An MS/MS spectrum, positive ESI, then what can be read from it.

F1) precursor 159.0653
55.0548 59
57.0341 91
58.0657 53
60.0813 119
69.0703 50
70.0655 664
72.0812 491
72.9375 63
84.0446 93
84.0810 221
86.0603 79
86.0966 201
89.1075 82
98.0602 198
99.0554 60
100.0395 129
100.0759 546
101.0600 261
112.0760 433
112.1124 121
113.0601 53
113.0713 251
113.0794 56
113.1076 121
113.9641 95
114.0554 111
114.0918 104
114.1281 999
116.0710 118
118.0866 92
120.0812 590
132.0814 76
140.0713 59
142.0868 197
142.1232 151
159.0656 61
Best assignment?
Low-mass fragments fit 120.0812 C8H10N+, 114.0554 C5H8NO2+, 113.0713 C5H9N2O+, 113.0601 C6H9O2+, 101.0600 C5H9O2+, 100.0395 C4H6NO2+, 99.0554 C4H7N2O+, 98.0602 C5H8NO+, 86.0603 C4H8NO+, 84.0446 C4H6NO+, 57.0341 C3H5O+, 55.0548 C4H7+. No confident formula. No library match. RT = 0.5 min

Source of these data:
Organism: Mus musculus
MS platform: Q Exactive
Material: feces
Title: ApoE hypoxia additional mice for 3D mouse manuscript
